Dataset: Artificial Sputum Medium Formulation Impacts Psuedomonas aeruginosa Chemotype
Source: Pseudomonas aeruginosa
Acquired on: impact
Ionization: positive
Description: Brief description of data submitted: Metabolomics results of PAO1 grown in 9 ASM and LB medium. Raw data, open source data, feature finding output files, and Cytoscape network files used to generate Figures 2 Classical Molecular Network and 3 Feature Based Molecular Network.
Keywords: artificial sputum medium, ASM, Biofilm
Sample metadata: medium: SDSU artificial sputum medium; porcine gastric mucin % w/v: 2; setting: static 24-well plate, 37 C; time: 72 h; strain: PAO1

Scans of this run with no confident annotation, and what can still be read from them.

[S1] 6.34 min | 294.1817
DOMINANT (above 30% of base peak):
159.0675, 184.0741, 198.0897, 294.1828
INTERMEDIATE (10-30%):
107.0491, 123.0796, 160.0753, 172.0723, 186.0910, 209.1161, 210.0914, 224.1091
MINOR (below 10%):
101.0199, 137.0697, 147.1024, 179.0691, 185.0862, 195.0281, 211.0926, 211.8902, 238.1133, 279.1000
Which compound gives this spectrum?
Small ions: 107.0491 C7H7O+.

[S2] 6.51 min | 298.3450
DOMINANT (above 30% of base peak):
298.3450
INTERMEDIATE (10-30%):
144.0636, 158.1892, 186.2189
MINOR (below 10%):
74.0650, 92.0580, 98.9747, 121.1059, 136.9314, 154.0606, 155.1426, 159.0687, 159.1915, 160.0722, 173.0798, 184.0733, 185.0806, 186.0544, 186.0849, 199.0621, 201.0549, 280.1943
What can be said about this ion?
Ion formula probably C20H44N+.

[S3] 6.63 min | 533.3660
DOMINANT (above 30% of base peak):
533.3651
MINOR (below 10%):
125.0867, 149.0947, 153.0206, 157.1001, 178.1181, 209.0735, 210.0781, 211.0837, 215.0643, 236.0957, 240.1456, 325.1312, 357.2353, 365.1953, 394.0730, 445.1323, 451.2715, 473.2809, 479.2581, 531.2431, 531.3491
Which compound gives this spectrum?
Small ions: 157.1001 C12H13+.

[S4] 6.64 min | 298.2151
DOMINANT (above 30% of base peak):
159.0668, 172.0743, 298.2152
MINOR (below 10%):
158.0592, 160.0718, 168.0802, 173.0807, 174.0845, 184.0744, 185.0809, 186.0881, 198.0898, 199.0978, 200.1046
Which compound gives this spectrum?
[M+H]+ of C20H27NO; a weak lead is CCCCCCCCC=CCc1cc(=O)c2ccccc2[nH]1 or something close to it. Class: Quinolines and derivatives. Confidence 0.53.
Ranked candidates for C20H27NO [M+H]+: 53% CCCCCCCCC=CCc1cc(=O)c2ccccc2[nH]1; 6% 2-[(E)-dec-1-enyl]-1-methylquinolin-4-one, CCCCCCCCC=Cc1cc(=O)c2ccccc2n1C; 4% 2-octyl-1-prop-1-enylquinolin-4-one, CC=Cn1c(CCCCCCCC)cc(=O)c2ccccc21; 37% something else
Annotated peaks: m/z 159.0668 C10H9NO+•; m/z 172.0743 C11H10NO+; m/z 184.0744 C12H10NO+; m/z 198.0898 C13H12NO+; m/z 200.1046 C13H14NO+ loss of C7H14; m/z 298.2152 C20H28NO+ (precursor)

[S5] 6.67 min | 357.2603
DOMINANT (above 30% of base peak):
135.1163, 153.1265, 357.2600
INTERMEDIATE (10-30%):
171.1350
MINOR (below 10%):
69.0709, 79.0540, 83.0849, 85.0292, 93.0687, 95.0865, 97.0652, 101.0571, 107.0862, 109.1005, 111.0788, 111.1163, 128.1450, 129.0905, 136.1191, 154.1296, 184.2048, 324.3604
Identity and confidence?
Likely formula C20H36O5 ([M+H]+, ion C20H37O5+). A better scan would help confirm this. Confidence 0.71.
Annotated peaks: m/z 83.0849 C6H11+; m/z 93.0687 C7H9+; m/z 109.1005 C8H13+; m/z 111.1163 C8H15+; m/z 135.1163 C10H15+; m/z 153.1265 C10H17O+; m/z 357.2600 C20H37O5+ (precursor)

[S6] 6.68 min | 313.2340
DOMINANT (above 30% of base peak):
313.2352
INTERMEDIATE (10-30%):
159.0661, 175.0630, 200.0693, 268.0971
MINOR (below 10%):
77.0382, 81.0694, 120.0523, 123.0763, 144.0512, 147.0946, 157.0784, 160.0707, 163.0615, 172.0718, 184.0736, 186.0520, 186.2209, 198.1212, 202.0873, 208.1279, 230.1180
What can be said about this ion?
Small ions: 81.0694 C6H9+, 77.0382 C6H5+.

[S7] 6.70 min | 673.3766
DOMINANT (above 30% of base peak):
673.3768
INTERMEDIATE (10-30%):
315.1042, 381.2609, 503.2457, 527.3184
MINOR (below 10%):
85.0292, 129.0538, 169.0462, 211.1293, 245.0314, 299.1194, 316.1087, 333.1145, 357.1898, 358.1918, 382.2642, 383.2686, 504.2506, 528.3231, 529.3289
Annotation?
[M+Na]+ of C32H58O13; a weak lead is Rha-Rha-C10-C10, CCCCCCCC(CC(=O)O)OC(=O)CC(CCCCCCC)OC1OC(C)C(O)C(O)C1OC1OC(C)C(O)C(O)C1O or something close to it. Class: Fatty Acyls. Confidence 0.67.
Ranked candidates for C32H58O13 [M+Na]+: 67% Rha-Rha-C10-C10, CCCCCCCC(CC(=O)O)OC(=O)CC(CCCCCCC)OC1OC(C)C(O)C(O)C1OC1OC(C)C(O)C(O)C1O; 6% CCCCCCCC(CC(=O)O)OC(=O)CC(CCCCCCC)OC1OC(C)C(O)C(OC2OC(C)C(O)C(O)C2O)C1O; 5% CCCCCCCC(CC(=O)O)OC(=O)CC(CCCCCCC)OC1(OC2OC(C)C(O)C(O)C2O)COC(C)C(O)C1O; 4% CCCCCC(C)C(CC(=O)O)OC(=O)CC(OC1OC(C)C(O)C(O)C1OC1OC(C)C(O)C(O)C1O)C(C)CCCCC; 18% something else
Annotated peaks: m/z 169.0462 C6H10NaO4+; m/z 211.1293 C10H20NaO3+; m/z 357.1898 C18H29O7+; m/z 381.2609 C22H37O5+; m/z 673.3768 C32H58NaO13+ (precursor)

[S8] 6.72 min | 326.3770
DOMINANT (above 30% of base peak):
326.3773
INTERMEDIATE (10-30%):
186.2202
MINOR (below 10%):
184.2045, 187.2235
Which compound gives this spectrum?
[M]+ of C22H48N; probably Didecyl-dimethylammonium, CCCCCCCCCC[N+](C)(C)CCCCCCCCCC or a near isomer. Class: Organonitrogen compounds. Confidence 0.81.
Ranked candidates for C22H48N [M]+: 81% Didecyl-dimethylammonium, CCCCCCCCCC[N+](C)(C)CCCCCCCCCC; 19% something else
Annotated peaks: m/z 184.2045 C12H26N+; m/z 186.2202 C12H28N+; m/z 326.3773 C22H48N+ (precursor)
